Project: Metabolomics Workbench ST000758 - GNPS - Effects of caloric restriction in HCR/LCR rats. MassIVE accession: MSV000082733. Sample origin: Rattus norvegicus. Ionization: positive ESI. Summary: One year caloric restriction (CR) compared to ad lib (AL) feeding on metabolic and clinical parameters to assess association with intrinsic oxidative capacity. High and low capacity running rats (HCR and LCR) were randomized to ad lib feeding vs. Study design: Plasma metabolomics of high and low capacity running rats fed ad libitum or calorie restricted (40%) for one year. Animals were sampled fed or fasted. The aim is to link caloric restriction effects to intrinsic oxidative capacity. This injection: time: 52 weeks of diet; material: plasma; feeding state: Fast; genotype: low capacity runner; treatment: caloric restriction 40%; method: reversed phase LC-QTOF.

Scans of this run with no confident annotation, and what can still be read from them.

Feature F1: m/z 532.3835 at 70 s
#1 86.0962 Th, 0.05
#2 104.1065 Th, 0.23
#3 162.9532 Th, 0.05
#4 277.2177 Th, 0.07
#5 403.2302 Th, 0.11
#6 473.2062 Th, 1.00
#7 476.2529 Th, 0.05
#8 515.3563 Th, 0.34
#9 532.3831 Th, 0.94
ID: Ion formula C28H54NO8+; adduct and structure open.

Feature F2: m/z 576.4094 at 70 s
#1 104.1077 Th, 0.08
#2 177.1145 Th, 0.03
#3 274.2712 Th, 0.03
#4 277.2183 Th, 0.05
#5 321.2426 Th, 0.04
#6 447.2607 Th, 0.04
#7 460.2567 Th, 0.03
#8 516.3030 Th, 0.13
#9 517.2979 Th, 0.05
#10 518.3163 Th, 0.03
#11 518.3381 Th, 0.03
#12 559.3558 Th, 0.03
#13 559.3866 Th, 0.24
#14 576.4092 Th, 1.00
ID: Ion formula C30H58NO9+; adduct and structure open. Likely class: Benzene and substituted derivatives. This scan alone may not settle the call.
Annotated peaks: 177.1145 C11H15NO+•; 277.2183 C18H29O2+; 447.2607 C22H39O9+; 559.3866 C30H55O9+; 576.4092 C30H58NO9+ precursor

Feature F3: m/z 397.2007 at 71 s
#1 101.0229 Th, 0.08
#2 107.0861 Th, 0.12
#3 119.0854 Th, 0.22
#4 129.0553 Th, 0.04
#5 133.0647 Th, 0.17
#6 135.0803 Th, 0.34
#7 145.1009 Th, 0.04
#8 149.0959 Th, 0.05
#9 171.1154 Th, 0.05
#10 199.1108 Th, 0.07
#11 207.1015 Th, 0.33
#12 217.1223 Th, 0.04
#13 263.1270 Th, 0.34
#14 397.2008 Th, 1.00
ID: Ion formula probably C24H29O5+.
Annotated peaks: 101.0229 C4H5O3+; 107.0861 C8H11+; 119.0854 C9H11+; 129.0553 C6H9O3+; 133.0647 C9H9O+; 135.0803 C9H11O+; 145.1009 C11H13+; 149.0959 C10H13O+; 199.1108 C14H15O+; 207.1015 C12H15O3+; 217.1223 C14H17O2+; 263.1270 C15H19O4+; 397.2008 C24H29O5+ precursor
Possible structures for C24H30O6 [M+H-H2O]+ (probability): Dimethyldibenzylidene sorbitol, Cc1ccc(C2OC3COC(c4ccc(C)c(C)c4)OC3C(C(O)CO)O2)cc1C 0.10; Cc1cc(C)cc(C2OC3COC(c4cc(C)cc(C)c4)OC3C(C(O)CO)O2)c1 0.03; not listed 0.87

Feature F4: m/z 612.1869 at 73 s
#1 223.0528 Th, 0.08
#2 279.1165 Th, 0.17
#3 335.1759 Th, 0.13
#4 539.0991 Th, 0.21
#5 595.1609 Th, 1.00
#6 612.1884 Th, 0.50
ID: Mass differences fit NH3 to 595.1609. Formula candidates: C22H34N3O17+ 0.62. Assuming C22H34N3O17+: assigned ions: 595.1609 C22H31N2O17+, 539.0991 C18H23N2O17+, 335.1759 C21H23N2O2+. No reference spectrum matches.

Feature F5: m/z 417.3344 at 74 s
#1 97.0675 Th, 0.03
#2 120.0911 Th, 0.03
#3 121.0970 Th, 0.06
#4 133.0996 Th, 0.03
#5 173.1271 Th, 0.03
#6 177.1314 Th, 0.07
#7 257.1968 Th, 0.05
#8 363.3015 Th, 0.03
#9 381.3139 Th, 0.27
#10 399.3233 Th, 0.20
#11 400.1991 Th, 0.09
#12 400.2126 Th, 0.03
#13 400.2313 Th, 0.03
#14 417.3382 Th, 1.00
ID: Ion formula probably C27H45O3+.

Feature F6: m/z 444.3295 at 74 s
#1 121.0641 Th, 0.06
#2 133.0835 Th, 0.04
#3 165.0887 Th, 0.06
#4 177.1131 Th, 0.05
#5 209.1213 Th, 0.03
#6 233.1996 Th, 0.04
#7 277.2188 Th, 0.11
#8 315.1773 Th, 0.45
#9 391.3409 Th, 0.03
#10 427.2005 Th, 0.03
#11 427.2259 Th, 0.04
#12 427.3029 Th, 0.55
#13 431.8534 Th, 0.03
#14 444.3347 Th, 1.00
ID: Ion formula C24H46NO6+; adduct and structure open. This scan alone may not settle the call.

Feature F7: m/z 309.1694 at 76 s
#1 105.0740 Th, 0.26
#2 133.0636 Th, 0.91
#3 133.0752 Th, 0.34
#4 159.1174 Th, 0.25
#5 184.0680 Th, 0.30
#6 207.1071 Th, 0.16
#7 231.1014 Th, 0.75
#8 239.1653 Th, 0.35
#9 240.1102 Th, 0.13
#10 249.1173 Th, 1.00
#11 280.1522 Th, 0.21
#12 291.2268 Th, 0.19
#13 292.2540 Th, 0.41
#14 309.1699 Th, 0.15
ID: Ion formula probably C17H25O5+. This scan alone may not settle the call.

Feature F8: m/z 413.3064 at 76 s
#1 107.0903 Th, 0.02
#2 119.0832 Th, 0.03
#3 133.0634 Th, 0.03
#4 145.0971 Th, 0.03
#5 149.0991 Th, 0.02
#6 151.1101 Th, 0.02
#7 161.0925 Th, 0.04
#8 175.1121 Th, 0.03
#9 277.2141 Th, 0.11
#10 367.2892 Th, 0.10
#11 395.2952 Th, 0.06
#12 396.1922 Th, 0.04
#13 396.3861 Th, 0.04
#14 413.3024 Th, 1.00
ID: Mass differences fit H2O to 395.2952. By mass alone: 145.0971 C6H13N2O2+. Formula: undetermined. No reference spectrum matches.

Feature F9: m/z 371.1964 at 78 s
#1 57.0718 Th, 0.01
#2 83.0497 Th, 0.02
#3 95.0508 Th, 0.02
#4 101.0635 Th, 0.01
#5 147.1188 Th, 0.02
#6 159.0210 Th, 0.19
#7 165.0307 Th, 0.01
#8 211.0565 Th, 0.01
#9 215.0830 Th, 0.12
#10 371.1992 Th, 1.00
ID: Reads as metal adduct ion.

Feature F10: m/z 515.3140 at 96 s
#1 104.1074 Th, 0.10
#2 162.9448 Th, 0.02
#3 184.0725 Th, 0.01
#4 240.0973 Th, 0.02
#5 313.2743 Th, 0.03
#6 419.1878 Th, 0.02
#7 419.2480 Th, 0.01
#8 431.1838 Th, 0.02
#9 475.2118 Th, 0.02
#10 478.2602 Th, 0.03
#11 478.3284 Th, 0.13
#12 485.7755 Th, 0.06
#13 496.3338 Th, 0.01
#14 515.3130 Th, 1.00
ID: By mass alone: 104.1074 C5H14NO+. Commonly read as 104.1074 (choline), though other structures fit. Formula: undetermined. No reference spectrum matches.

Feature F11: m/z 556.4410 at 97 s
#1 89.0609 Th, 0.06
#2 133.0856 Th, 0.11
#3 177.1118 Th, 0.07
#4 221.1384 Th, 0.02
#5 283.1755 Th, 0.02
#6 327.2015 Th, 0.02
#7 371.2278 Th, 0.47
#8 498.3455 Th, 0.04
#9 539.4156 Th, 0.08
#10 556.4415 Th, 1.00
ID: Likely Octaethylene glycol monododecyl ether, CCCCCCCCCCCCOCCOCCOCCOCCOCCOCCOCCOCCO or a close isomer (C28H58O9, [M+NH4]+). Likely class: Organooxygen compounds.
Annotated peaks: 133.0856 C6H13O3+; 177.1118 C8H17O4+; 221.1384 C10H21O5+; 283.1755 C12H27O7+; 327.2015 C14H31O8+; 371.2278 C16H35O9+; 539.4156 C28H59O9+; 556.4415 C28H62NO9+ precursor
Possible structures for C28H58O9 [M+NH4]+ (probability): Octaethylene glycol monododecyl ether, CCCCCCCCCCCCOCCOCCOCCOCCOCCOCCOCCOCCO 0.71; not listed 0.29

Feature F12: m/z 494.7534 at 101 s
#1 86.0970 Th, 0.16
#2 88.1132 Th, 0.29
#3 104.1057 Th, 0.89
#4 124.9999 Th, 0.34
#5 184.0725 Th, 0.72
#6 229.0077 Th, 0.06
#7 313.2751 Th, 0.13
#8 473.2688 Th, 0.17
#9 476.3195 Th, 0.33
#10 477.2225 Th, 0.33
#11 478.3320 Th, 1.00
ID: By mass alone: 88.1132 C5H14N+, 86.0970 C5H12N+. Formula: undetermined. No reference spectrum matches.

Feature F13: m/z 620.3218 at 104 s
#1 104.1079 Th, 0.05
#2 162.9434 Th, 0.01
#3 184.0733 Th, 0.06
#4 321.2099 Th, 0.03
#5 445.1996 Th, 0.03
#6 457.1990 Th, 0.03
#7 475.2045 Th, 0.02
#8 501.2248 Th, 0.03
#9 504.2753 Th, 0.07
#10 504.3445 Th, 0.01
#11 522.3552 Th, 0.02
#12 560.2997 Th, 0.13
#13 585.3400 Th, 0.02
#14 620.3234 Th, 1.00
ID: Mass differences fit C2H4O2 to 560.2997. By mass alone: 104.1079 C5H14NO+. Commonly read as 104.1079 (choline), though other structures fit. Formula: undetermined. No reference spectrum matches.

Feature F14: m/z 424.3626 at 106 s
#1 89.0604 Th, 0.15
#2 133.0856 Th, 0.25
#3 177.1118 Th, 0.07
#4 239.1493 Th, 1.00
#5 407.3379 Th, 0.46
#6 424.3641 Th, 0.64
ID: Likely Laureth-5, CCCCCCCCCCCCOCCOCCOCCOCCOCCO or a close isomer (C22H46O6, [M+NH4]+).
Annotated peaks: 239.1493 C10H23O6+; 407.3379 C22H47O6+; 424.3641 C22H50NO6+ precursor
Possible structures for C22H46O6 [M+NH4]+ (probability): Laureth-5, CCCCCCCCCCCCOCCOCCOCCOCCOCCO 0.78; CCCCCCCCCCC(C)OCCOCCOCCOCCOCCO 0.04; not listed 0.18

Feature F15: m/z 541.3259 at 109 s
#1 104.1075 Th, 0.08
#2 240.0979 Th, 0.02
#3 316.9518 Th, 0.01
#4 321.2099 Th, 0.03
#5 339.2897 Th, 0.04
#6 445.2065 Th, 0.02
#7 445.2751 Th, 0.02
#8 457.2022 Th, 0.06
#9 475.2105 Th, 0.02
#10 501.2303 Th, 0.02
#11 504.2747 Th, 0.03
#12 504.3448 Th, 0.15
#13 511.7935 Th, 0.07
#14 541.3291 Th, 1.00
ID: By mass alone: 104.1075 C5H14NO+. Commonly read as 104.1075 (choline), though other structures fit. Formula: undetermined. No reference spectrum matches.
